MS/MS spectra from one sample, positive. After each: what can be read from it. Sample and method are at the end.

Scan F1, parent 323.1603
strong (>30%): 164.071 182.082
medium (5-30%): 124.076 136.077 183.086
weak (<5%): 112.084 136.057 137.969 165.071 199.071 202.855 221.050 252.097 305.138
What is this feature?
Tentative composition C16H23N2O5+. A better scan would help confirm this. Confidence 0.77. Retention 157 s.
Annotated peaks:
- m/z 182.082 C9H12NO3+
- m/z 164.071 C9H10NO2+
- m/z 124.076 C7H10NO+

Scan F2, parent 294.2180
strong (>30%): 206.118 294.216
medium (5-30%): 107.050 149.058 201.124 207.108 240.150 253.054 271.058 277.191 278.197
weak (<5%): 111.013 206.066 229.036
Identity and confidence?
Ion C16H28N3O2+, likely [M+H]+ of C16H27N3O2; structure open. Confidence 0.84. Retention 159 s.
Annotated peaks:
- m/z 294.216 C16H28N3O2+ precursor
- m/z 277.191 C16H25N2O2+ (loss of NH3)
- m/z 206.118 C12H16NO2+ (loss of C4H12N2)
- m/z 149.058 C7H7N3O+•
Candidates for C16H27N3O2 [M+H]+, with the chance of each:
- Cc1ccc(OCC(=O)NCCCNCCCCN)cc1 (in silico): 0.04
- COc1cccc(CC(=O)NCCCNCCCCN)c1 (in silico): 0.04
- COc1cc(C(=O)NCCCNCCCCN)ccc1C (in silico): 0.04
- NCCCCNCCCNC(=O)CCc1ccc(O)cc1 (in silico): 0.03
- Cc1ccccc1OCC(=O)NCCCNCCCCN (in silico): 0.03
- other: 0.82

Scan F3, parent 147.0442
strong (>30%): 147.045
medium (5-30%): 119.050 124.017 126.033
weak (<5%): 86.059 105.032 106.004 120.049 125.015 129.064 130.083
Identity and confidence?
The ion is C9H7O2+. Retention 159 s.

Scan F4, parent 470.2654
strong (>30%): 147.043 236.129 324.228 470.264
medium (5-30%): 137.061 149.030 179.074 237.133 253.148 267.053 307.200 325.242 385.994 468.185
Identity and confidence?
Tentative composition C26H36N3O5+. Confidence 0.66. Retention 162 s.
Annotated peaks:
- m/z 470.264 C26H36N3O5+ precursor
- m/z 324.228 C17H30N3O3+
- m/z 307.200 C17H27N2O3+
- m/z 267.053 C15H9NO4+•
- m/z 179.074 C13H9N+•
- m/z 147.043 C7H5N3O+•

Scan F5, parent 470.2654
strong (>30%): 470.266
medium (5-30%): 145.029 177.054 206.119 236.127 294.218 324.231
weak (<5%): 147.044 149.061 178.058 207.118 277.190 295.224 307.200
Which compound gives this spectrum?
Ion C26H36N3O5+, likely [M+H]+ of C26H35N3O5; structure open. Confidence 0.96. Retention 164 s.
Annotated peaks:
- m/z 470.266 C26H36N3O5+ precursor
- m/z 324.231 C19H32O4+•
- m/z 294.218 C16H28N3O2+
- m/z 277.190 C16H25N2O2+
- m/z 177.054 C10H9O3+
- m/z 149.061 C9H9O2+
- m/z 147.044 C9H7O2+
- m/z 145.029 C9H5O2+

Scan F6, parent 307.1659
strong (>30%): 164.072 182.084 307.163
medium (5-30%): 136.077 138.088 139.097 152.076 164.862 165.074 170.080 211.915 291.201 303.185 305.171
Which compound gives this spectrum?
Tentative composition C16H23N2O4+. A better scan would help confirm this. Some main peaks are unassigned, so the spectrum may be mixed. Retention 166 s.

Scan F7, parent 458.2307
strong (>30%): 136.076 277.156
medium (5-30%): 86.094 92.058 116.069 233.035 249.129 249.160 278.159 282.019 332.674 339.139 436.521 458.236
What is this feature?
[M+H]+ of C24H31N3O6; a weak lead is Tyr-Leu-Tyr, CC(C)CC(NC(=O)C(N)Cc1ccc(O)cc1)C(=O)NC(Cc1ccc(O)cc1)C(=O)O or something close to it. A better scan would help confirm this. Confidence 0.51. Retention 166 s.
Annotated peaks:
- m/z 277.156 C18H19N3+•
- m/z 249.160 C14H21N2O2+
- m/z 136.076 C8H10NO+
Candidates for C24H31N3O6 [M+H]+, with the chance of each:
- Tyr-Leu-Tyr, CC(C)CC(NC(=O)C(N)Cc1ccc(O)cc1)C(=O)NC(Cc1ccc(O)cc1)C(=O)O: 0.24
- Tyr-Ile-Tyr, CCC(C)C(NC(=O)C(N)Cc1ccc(O)cc1)C(=O)NC(Cc1ccc(O)cc1)C(=O)O: 0.13
- Leu-Tyr-Tyr, CC(C)CC(N)C(=O)NC(Cc1ccc(O)cc1)C(=O)NC(Cc1ccc(O)cc1)C(=O)O: 0.06
- other: 0.57

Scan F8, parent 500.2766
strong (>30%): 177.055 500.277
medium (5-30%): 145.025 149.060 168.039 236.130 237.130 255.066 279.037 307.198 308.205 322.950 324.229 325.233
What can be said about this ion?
Ion C27H38N3O6+, likely [M+H]+ of C27H37N3O6; structure open. Confidence 0.77. Retention 168 s.
Annotated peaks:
- m/z 500.277 C27H38N3O6+ precursor
- m/z 324.229 C17H30N3O3+
- m/z 236.130 C16H16N2+•
- m/z 177.055 C10H9O3+
- m/z 149.060 C9H9O2+
- m/z 145.025 C4H5N2O4+
Candidates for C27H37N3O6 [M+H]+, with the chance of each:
- COc1cc(C=CC(=O)NCCCCNCCCNC(O)C=Cc2ccc(O)c(OC)c2)ccc1O: 0.07
- COc1cc(C=CC(=O)NCCCCNCCCNC(=O)CCc2ccc(O)c(OC)c2)ccc1O (in silico): 0.05
- other: 0.88

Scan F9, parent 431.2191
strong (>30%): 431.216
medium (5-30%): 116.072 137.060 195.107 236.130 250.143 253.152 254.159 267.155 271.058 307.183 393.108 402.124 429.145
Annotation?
Tentative composition C23H31N2O6+. A better scan would help confirm this. Retention 169 s.

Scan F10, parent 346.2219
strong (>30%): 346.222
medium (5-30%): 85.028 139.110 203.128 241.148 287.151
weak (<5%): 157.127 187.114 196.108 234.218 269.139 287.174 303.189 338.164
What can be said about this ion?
Tentative composition C17H32NO6+. A better scan would help confirm this. Retention 176 s.

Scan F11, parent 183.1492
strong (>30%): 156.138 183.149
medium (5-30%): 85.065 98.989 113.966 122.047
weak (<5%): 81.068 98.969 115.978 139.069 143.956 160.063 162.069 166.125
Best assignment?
Ion C10H19N2O+, likely [M+H]+ of C10H18N2O; structure open. A better scan would help confirm this. Confidence 0.92. Retention 183 s.
Annotated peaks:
- m/z 183.149 C10H19N2O+ precursor
- m/z 156.138 C9H18NO+ (loss of HCN)
- m/z 85.065 C5H9O+ (loss of C5H10N2)

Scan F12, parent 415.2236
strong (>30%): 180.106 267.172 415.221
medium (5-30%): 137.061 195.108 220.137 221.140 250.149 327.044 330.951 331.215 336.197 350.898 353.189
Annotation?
Tentative composition C23H31N2O5+. A better scan would help confirm this. Retention 185 s.

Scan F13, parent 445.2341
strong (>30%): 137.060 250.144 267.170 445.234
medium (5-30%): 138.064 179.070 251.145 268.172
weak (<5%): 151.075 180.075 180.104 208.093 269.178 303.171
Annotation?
[M+H]+ of C24H32N2O6; best candidate, uncertain: JBIR-94, COc1cc(CCC(=O)NCCCCNC(=O)CCc2ccc(O)c(OC)c2)ccc1O. Confidence 0.66. Retention 186 s.
Annotated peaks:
- m/z 445.234 C24H33N2O6+ precursor
- m/z 303.171 C17H23N2O3+
- m/z 267.170 C14H23N2O3+
- m/z 250.144 C14H20NO3+
- m/z 179.070 C10H11O3+
- m/z 137.060 C8H9O2+
Candidates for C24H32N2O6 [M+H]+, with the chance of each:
- JBIR-94, COc1cc(CCC(=O)NCCCCNC(=O)CCc2ccc(O)c(OC)c2)ccc1O: 0.66
- other: 0.34

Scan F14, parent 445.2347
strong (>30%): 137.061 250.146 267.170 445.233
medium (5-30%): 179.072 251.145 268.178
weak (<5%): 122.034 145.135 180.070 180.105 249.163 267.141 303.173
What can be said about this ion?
Ion C24H33N2O6+, likely [M+H]+ of C24H32N2O6; structure open. A better scan would help confirm this. Confidence 0.73. Retention 188 s.
Annotated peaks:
- m/z 445.233 C24H33N2O6+ precursor
- m/z 303.173 C22H23O+
- m/z 267.170 C14H23N2O3+
- m/z 250.146 C17H18N2+•
- m/z 249.163 C19H21+
Candidates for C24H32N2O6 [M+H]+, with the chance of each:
- JBIR-94, COc1cc(CCC(=O)NCCCCNC(=O)CCc2ccc(O)c(OC)c2)ccc1O: 0.35
- other: 0.65

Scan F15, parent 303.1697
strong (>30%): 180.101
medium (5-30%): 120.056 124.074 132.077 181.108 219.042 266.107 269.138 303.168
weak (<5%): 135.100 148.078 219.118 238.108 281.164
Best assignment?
Ion C17H23N2O3+, likely [M+H]+ of C17H22N2O3; structure open. A better scan would help confirm this. Confidence 0.82. Retention 193 s.
Annotated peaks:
- m/z 303.168 C17H23N2O3+ precursor
- m/z 180.101 C10H14NO2+

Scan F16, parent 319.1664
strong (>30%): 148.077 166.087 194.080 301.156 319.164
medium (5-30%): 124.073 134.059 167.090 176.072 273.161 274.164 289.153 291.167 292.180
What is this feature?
Ion C17H23N2O4+, likely [M+H]+ of C17H22N2O4; structure open. A better scan would help confirm this. Confidence 0.75. Retention 193 s.
Annotated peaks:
- m/z 319.164 C17H23N2O4+ precursor
- m/z 301.156 C17H21N2O3+ (loss of H2O)
- m/z 273.161 C16H21N2O2+ (loss of CH2O2)
- m/z 194.080 C10H12NO3+
- m/z 166.087 C9H12NO2+
Candidates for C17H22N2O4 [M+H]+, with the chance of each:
- CCc1c(Cc2[nH]c(C(=O)O)c(C)c2CC)[nH]c(C(=O)O)c1C: 0.17
- other: 0.83

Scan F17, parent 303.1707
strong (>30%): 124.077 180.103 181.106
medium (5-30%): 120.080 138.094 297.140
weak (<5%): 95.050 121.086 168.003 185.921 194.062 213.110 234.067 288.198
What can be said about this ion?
Ion C17H23N2O3+, likely [M+H]+ of C17H22N2O3; structure open. A better scan would help confirm this. Confidence 0.86. Retention 193 s.
Annotated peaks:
- m/z 180.103 C10H14NO2+
- m/z 121.086 C5H13O3+
- m/z 120.080 C8H10N+

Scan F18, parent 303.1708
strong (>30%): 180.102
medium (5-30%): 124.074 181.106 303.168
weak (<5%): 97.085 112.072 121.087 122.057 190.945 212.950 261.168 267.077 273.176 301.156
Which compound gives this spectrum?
Ion C17H23N2O3+, likely [M+H]+ of C17H22N2O3; structure open. A better scan would help confirm this. Confidence 0.86. Retention 194 s.
Annotated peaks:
- m/z 303.168 C17H23N2O3+ precursor
- m/z 180.102 C10H14NO2+

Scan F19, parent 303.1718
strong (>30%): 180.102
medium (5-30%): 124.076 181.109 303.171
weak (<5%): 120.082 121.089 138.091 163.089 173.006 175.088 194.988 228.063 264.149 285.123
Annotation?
Ion C17H23N2O3+, likely [M+H]+ of C17H22N2O3; structure open. A better scan would help confirm this. Confidence 0.85. Retention 197 s.
Annotated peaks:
- m/z 303.171 C17H23N2O3+ precursor
- m/z 180.102 C10H14NO2+
- m/z 124.076 C7H10NO+

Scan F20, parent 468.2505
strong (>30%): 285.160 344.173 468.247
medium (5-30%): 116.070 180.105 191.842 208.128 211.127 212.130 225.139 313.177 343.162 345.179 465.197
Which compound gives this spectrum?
Low-mass fragments fit 116.070 C5H10NO2+. No confident formula. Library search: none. Retention 197 s.

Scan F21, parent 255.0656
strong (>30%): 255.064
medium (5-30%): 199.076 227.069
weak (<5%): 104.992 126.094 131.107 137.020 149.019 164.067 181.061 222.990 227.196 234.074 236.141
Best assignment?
The ion is C15H11O4+. Retention 198 s.

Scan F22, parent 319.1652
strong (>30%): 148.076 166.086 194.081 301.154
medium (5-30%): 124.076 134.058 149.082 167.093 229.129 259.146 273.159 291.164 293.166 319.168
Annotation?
Ion C17H23N2O4+, likely [M+H]+ of C17H22N2O4; structure open. Confidence 0.72. Retention 199 s.
Annotated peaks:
- m/z 319.168 C17H23N2O4+ precursor
- m/z 301.154 C17H21N2O3+ (loss of H2O)
- m/z 273.159 C16H21N2O2+ (loss of CH2O2)
- m/z 194.081 C10H12NO3+
- m/z 167.093 C9H13NO2+•
- m/z 166.086 C9H12NO2+
- m/z 148.076 C9H10NO+
- m/z 124.076 C7H10NO+

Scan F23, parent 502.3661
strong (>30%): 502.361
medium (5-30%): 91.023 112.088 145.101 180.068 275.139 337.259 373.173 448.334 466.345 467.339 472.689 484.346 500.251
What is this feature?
Losses from the precursor: 3 H2O to 448.334. Low-mass fragments fit 145.101 C11H13+. No confident formula. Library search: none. Retention 199 s.

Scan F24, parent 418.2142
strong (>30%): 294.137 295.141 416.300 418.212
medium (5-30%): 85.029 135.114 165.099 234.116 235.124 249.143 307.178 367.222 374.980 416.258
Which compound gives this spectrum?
Tentative composition C25H28N3O3+. A better scan would help confirm this. Retention 205 s.

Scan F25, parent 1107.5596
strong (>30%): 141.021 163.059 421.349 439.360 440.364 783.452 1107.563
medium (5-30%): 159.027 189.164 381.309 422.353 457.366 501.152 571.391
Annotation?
[M+H]+ of C53H86O24; a weak lead is Soyasaponin A2, CC1(C)CC2C3=CCC4C5(C)CCC(OC6OC(C(=O)O)C(O)C(O)C6OC6OC(CO)C(O)C(O)C6O)C(C)(CO)C5CCC4(C)C3(C)CCC2(C)C(OC2OCC(O)C(OC3OC(CO)C(O)C(O)C3O)C2O)C1O or something close to it. Retention 206 s.

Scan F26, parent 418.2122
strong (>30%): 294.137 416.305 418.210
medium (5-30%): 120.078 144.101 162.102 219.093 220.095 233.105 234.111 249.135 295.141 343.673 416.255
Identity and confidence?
Tentative composition C25H28N3O3+. A better scan would help confirm this. Retention 206 s.

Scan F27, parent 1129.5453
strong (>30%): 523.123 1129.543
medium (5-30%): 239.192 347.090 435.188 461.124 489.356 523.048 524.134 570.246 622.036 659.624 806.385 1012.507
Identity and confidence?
The ion is C53H86NaO24+. This ion alone may not settle the call. Retention 206 s.

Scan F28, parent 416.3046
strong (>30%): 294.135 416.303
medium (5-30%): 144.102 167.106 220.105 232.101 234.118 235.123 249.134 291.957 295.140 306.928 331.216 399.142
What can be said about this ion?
Low-mass fragments fit 144.102 C7H14NO2+. No confident formula. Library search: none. Retention 208 s.

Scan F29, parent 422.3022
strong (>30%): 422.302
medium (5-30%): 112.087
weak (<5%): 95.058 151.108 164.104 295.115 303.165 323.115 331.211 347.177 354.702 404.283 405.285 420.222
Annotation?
Low-mass fragments fit 151.108 C5H15N2O3+, 112.087 C5H10N3+. No confident formula. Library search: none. Retention 208 s.

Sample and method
Species: Homo sapiens
Mass spectrometer: impact
Preparation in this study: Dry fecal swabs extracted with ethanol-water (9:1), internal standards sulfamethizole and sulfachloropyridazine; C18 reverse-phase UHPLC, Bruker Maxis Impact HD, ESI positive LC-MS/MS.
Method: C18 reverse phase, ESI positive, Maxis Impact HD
Material: feces
Extract: ethanol-water (9:1)
Clinical group: healthy
Time: day 2
Data set: Malawi Legume Study
Repository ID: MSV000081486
